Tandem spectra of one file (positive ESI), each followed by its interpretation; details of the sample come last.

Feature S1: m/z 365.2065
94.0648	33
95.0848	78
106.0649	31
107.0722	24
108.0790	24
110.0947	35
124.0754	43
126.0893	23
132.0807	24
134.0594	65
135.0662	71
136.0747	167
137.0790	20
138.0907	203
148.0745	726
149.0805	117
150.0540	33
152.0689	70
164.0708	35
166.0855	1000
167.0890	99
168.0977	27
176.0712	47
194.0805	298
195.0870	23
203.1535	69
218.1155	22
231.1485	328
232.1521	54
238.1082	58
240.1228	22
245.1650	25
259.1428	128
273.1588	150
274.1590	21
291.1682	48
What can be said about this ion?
Tentative composition C19H29N2O5+. RT 4.6 min.
Peak formulas, by exact mass: m/z 291.1682 C16H23N2O3+ (C3H6O2 lost); m/z 273.1588 C16H21N2O2+ (C3H8O3 lost); m/z 259.1428 C15H19N2O2+ (C4H10O3 lost); m/z 231.1485 C14H19N2O+ (C5H10O4 lost); m/z 203.1535 C13H19N2+ (C6H10O5 lost); m/z 194.0805 C10H12NO3+ (C9H17NO2 lost); m/z 166.0855 C9H12NO2+ (C10H17NO3 lost); m/z 152.0689 C8H10NO2+; m/z 148.0745 C9H10NO+; m/z 138.0907 C8H12NO+; m/z 136.0747 C8H10NO+; m/z 134.0594 C8H8NO+; m/z 124.0754 C7H10NO+; m/z 95.0848 C7H11+

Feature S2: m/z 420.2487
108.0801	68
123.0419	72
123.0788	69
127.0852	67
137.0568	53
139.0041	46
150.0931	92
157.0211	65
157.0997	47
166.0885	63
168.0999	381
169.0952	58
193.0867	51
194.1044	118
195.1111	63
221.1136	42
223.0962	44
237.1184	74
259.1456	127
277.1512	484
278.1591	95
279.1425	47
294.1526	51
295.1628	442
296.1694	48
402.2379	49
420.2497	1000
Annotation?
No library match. No confident formula. Low-mass fragments fit 157.0997 C12H13+, 108.0801 C7H10N+. RT 4.1 min.

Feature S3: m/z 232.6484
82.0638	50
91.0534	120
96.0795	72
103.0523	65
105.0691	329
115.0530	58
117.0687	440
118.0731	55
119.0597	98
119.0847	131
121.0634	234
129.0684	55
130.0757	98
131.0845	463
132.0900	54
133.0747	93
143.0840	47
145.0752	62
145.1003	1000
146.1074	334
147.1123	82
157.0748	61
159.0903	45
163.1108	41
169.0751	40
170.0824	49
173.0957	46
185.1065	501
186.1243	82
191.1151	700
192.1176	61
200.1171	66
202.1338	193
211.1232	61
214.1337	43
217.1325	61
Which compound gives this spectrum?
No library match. No confident formula. RT 4.5 min.

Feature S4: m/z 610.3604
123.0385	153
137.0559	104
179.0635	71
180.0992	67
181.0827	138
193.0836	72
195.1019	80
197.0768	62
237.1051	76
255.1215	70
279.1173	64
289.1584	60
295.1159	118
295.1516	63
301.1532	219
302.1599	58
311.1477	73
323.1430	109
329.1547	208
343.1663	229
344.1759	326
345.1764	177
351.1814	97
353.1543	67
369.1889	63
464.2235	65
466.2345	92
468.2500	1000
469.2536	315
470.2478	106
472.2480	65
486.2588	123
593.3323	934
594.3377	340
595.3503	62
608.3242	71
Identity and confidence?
Tentative composition C33H48N5O6+. Another ion of the same compound would help confirm this. RT 4.6 min.
Peak formulas, by exact mass: m/z 486.2588 C31H36NO4+ (C2H12N4O2 lost); m/z 470.2478 C25H34N4O5+•; m/z 468.2500 C31H34NO3+ (C2H14N4O3 lost); m/z 466.2345 C31H32NO3+ (C2H16N4O3 lost); m/z 369.1889 C20H25N4O3+; m/z 345.1764 C17H23N5O3+•; m/z 344.1759 C24H24O2+•; m/z 343.1663 C24H23O2+; m/z 329.1547 C14H23N3O6+•; m/z 302.1599 C15H20N5O2+; m/z 301.1532 C17H21N2O3+; m/z 295.1516 C16H23O5+; m/z 193.0836 C11H13O3+

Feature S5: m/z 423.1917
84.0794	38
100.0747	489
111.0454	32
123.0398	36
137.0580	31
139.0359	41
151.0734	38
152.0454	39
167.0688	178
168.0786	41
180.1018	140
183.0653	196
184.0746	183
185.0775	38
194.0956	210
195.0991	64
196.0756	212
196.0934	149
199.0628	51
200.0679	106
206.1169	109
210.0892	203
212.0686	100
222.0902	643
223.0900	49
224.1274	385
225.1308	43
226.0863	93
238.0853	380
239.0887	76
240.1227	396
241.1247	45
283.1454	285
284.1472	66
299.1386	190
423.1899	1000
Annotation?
[M+H]+ of C24H26N2O5; a weak lead is COc1cc(O)ccc1OCCNCC(O)COc1cccc2[nH]c3ccccc3c12 or something close to it. Likely class: Indoles and derivatives. RT 4.5 min.
Peak formulas, by exact mass: m/z 423.1899 C24H27N2O5+ (precursor); m/z 283.1454 C22H19+ (C2H8N2O5 lost); m/z 238.0853 C15H12NO2+ (C9H15NO3 lost); m/z 224.1274 C12H18NO3+ (C12H9NO2 lost); m/z 222.0902 C15H12NO+; m/z 212.0686 C13H10NO2+; m/z 210.0892 C14H12NO+; m/z 206.1169 C12H16NO2+; m/z 194.0956 C14H12N+; m/z 184.0746 C12H10NO+; m/z 168.0786 C12H10N+; m/z 167.0688 C9H11O3+; m/z 151.0734 C9H11O2+; m/z 100.0747 C5H10NO+; m/z 84.0794 C5H10N+
Candidates for C24H26N2O5 [M+H]+, with the chance of each: COc1cc(O)ccc1OCCNCC(O)COc1cccc2[nH]c3ccccc3c12, p=0.43; COc1ccc(O)cc1OCCNCC(O)COc1cccc2[nH]c3ccccc3c12, p=0.29; something else, p=0.28

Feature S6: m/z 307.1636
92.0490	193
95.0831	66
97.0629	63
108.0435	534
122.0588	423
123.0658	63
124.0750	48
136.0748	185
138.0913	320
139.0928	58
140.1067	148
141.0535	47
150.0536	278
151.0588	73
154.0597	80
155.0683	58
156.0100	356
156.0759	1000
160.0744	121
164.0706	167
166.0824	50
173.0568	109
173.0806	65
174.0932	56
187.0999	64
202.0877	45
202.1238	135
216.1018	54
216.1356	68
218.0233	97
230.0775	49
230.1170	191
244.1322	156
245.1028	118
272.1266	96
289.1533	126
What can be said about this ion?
Ion C16H23N2O4+, likely [M+H]+ of C16H22N2O4; structure open. A better scan would help confirm this. RT 4.3 min.
Peak formulas, by exact mass: m/z 289.1533 C16H21N2O3+ (H2O lost); m/z 272.1266 C16H18NO3+ (H2O + NH3 lost); m/z 245.1028 C14H15NO3+•; m/z 244.1322 C15H18NO2+ (CH5NO2 lost); m/z 160.0744 C10H10NO+ (C6H13NO3 lost); m/z 155.0683 C8H11O3+ (C8H12N2O lost); m/z 150.0536 C8H8NO2+ (C8H15NO2 lost); m/z 141.0535 C7H9O3+ (C9H14N2O lost); m/z 140.1067 C8H14NO+ (C8H9NO3 lost); m/z 138.0913 C8H12NO+ (C8H11NO3 lost); m/z 136.0748 C8H10NO+ (C8H13NO3 lost); m/z 124.0750 C7H10NO+ (C9H13NO3 lost); m/z 122.0588 C7H8NO+ (C9H15NO3 lost); m/z 108.0435 C6H6NO+ (C10H17NO3 lost); m/z 92.0490 C6H6N+

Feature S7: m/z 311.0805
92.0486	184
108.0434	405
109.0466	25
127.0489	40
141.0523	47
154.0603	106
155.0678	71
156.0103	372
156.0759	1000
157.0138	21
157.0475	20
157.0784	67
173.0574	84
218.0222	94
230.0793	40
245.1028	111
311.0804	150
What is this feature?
[M+H]+ of C12H14N4O4S, probably Sulfadimethoxine, COc1cc(NS(=O)(=O)c2ccc(N)cc2)nc(OC)n1. Likely class: Benzene and substituted derivatives. RT 4.4 min.
Peak formulas, by exact mass: m/z 311.0804 C12H15N4O4S+ (precursor); m/z 218.0222 C6H8N3O4S+ (piece *S(=O)(=O)Nc1cc(OC)nc(OC)n1); m/z 156.0759 C6H10N3O2+ (piece *Nc1cc(OC)nc(OC)n1); m/z 156.0103 C6H6NO2S+ (piece *S(=O)(=O)c1ccc(N)cc1); m/z 154.0603 C6H8N3O2+ (piece *Nc1cc(OC)nc(OC)n1); m/z 108.0434 C6H6NO+; m/z 92.0486 C6H6N+ (piece *c1ccc(N)cc1)
Candidates for C12H14N4O4S [M+H]+, with the chance of each: Sulfadimethoxine, COc1cc(NS(=O)(=O)c2ccc(N)cc2)nc(OC)n1, p=0.79; sulphamoprine, COc1cc(OC)nc(NS(=O)(=O)c2ccc(N)cc2)n1, p=0.09; Sulfadoxine, COc1ncnc(NS(=O)(=O)c2ccc(N)cc2)c1OC, p=0.05; something else, p=0.07

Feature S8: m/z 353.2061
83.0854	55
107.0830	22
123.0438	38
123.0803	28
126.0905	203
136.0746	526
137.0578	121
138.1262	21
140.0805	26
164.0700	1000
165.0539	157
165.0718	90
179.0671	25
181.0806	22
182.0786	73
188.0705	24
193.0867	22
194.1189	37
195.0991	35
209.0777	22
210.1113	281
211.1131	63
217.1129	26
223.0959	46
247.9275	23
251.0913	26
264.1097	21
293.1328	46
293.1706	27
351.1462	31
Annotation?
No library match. Candidate ion formulas, none certain: C18H29N2O5+ 0.41. Low-mass fragments fit 136.0746 C8H10NO+, 126.0905 C7H12NO+, 83.0854 C6H11+. Possible markers: 136.0746 (tyrosine immonium). RT 3.8 min.

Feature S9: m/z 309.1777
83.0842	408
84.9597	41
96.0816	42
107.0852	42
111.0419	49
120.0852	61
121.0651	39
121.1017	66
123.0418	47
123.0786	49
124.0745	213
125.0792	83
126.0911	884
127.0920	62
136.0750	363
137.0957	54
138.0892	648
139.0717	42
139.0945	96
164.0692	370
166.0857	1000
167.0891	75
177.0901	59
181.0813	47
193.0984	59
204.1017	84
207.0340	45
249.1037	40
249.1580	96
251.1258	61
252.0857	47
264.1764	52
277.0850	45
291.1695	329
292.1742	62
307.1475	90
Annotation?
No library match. No confident formula. Low-mass fragments fit 137.0957 C9H13O+, 126.0911 C7H12NO+, 83.0842 C6H11+. RT 4.0 min.

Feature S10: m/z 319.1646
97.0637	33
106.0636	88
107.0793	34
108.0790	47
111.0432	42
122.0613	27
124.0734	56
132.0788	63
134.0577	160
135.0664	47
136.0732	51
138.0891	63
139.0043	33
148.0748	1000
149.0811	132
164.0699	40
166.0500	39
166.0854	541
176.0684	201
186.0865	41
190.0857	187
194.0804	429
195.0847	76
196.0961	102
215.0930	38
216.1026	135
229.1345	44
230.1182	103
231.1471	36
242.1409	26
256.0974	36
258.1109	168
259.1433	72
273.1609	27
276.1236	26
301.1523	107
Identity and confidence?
Ion C17H23N2O4+, likely [M+H]+ of C17H22N2O4; structure open. RT 4.3 min.
Peak formulas, by exact mass: m/z 301.1523 C17H21N2O3+ (H2O lost); m/z 259.1433 C15H19N2O2+ (C2H4O2 lost); m/z 258.1109 C15H16NO3+ (C2H7NO lost); m/z 196.0961 C10H14NO3+ (C7H9NO lost); m/z 194.0804 C10H12NO3+ (C7H11NO lost); m/z 190.0857 C11H12NO2+ (C6H11NO2 lost); m/z 176.0684 C10H10NO2+ (C7H13NO2 lost); m/z 166.0854 C9H12NO2+ (C8H11NO2 lost); m/z 164.0699 C9H10NO2+ (C8H13NO2 lost); m/z 148.0748 C9H10NO+ (C8H13NO3 lost); m/z 111.0432 C6H7O2+; m/z 108.0790 C7H10N+; m/z 106.0636 C7H8N+

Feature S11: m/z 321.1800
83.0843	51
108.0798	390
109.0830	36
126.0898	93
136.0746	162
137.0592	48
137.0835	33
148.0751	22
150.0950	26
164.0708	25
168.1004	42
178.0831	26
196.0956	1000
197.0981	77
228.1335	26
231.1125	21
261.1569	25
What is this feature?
Tentative composition C17H25N2O4+. A better scan would help confirm this. RT 4.0 min.
Peak formulas, by exact mass: m/z 196.0956 C10H14NO3+ (C7H11NO lost); m/z 168.1004 C9H14NO2+ (C8H11NO2 lost); m/z 136.0746 C8H10NO+ (C9H15NO3 lost); m/z 126.0898 C7H12NO+ (C10H13NO3 lost); m/z 108.0798 C7H10N+; m/z 83.0843 C6H11+

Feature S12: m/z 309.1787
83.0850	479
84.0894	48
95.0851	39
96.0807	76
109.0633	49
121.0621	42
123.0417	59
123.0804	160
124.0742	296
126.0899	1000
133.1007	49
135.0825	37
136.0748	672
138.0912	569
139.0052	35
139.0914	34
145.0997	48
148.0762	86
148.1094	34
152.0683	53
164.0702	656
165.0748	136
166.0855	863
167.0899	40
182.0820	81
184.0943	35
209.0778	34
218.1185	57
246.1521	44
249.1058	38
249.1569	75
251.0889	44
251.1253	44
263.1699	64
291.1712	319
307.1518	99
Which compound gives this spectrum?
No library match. No confident formula. Low-mass fragments fit 166.0855 C9H12NO2+, 136.0748 C8H10NO+, 96.0807 C6H10N+, 83.0850 C6H11+. Possible markers: 136.0748 (tyrosine immonium). RT 3.9 min.

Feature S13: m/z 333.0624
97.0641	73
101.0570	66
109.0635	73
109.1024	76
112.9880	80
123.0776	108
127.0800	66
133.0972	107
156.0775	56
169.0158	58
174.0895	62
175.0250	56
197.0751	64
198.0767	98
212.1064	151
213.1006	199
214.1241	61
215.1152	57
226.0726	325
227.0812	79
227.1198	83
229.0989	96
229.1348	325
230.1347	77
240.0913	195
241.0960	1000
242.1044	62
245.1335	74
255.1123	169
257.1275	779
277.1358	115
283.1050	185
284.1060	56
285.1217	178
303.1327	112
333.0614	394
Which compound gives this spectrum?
Ion formula C12H14N4NaO4S+; adduct and structure open. Another ion of the same compound would help confirm this. Much of the strong signal is not assigned to this ion. RT 4.4 min.

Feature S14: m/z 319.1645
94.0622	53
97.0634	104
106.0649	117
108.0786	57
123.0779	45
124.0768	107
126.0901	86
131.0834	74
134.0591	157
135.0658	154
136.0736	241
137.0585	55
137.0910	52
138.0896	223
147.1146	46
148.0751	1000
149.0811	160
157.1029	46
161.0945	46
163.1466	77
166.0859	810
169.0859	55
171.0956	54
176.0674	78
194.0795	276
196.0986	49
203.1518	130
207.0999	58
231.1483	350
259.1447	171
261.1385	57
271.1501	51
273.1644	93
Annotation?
Ion C17H23N2O4+, likely [M+H]+ of C17H22N2O4; structure open. RT 4.6 min.
Peak formulas, by exact mass: m/z 231.1483 C14H19N2O+ (C3H4O3 lost); m/z 207.0999 C12H15O3+ (C5H8N2O lost); m/z 203.1518 C13H19N2+ (C4H4O4 lost); m/z 194.0795 C10H12NO3+ (C7H11NO lost); m/z 166.0859 C9H12NO2+ (C8H11NO2 lost); m/z 163.1466 C12H19+ (C5H4N2O4 lost); m/z 161.0945 C11H13O+ (C6H10N2O3 lost); m/z 148.0751 C9H10NO+ (C8H13NO3 lost); m/z 138.0896 C8H12NO+ (C9H11NO3 lost); m/z 137.0910 C4H13N2O3+ (C13H10O lost); m/z 134.0591 C8H8NO+ (C9H15NO3 lost); m/z 126.0901 C7H12NO+ (C10H11NO3 lost); m/z 106.0649 C7H8N+; m/z 97.0634 C6H9O+

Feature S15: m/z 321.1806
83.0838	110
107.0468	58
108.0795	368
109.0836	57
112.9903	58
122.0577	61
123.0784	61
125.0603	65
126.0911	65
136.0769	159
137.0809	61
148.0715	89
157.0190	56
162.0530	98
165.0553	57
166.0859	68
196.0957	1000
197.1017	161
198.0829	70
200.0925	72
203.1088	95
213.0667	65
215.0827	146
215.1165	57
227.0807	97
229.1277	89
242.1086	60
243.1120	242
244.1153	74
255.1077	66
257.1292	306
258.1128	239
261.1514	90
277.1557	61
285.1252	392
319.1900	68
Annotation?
Ion C17H25N2O4+, likely [M+H]+ of C17H24N2O4; structure open. A better scan would help confirm this. RT 4.0 min.
Peak formulas, by exact mass: m/z 243.1120 C14H15N2O2+ (C3H10O2 lost); m/z 215.1165 C13H15N2O+ (C4H10O3 lost); m/z 196.0957 C10H14NO3+ (C7H11NO lost); m/z 166.0859 C9H12NO2+ (C8H13NO2 lost); m/z 162.0530 C9H8NO2+ (C8H17NO2 lost); m/z 126.0911 C7H12NO+ (C10H13NO3 lost); m/z 108.0795 C7H10N+

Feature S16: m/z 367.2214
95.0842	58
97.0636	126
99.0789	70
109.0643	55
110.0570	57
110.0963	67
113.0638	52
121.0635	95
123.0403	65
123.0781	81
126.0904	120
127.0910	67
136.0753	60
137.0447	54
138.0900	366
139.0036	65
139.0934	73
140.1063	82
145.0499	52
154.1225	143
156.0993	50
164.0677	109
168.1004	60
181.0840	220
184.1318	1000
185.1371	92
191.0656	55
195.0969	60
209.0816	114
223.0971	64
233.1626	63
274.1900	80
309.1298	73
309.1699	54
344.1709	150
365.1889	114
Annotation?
Ion C19H31N2O5+, likely [M+H]+ of C19H30N2O5; structure open. A better scan would help confirm this. RT 4.5 min.
Peak formulas, by exact mass: m/z 233.1626 C14H21N2O+ (C5H10O4 lost); m/z 191.0656 C6H11N2O5+ (C13H20 lost); m/z 184.1318 C10H18NO2+ (C9H13NO3 lost); m/z 168.1004 C9H14NO2+ (C10H17NO3 lost); m/z 154.1225 C9H16NO+; m/z 140.1063 C8H14NO+; m/z 138.0900 C8H12NO+; m/z 136.0753 C8H10NO+; m/z 126.0904 C7H12NO+; m/z 121.0635 C8H9O+; m/z 110.0963 C7H12N+; m/z 109.0643 C7H9O+; m/z 99.0789 C6H11O+; m/z 97.0636 C6H9O+; m/z 95.0842 C7H11+

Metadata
Organism listed for the study: Homo sapiens
Instrument: maXis
This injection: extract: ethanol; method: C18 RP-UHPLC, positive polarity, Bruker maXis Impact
Dataset: CIAO C18-LC-MS/MS Positive Polarity
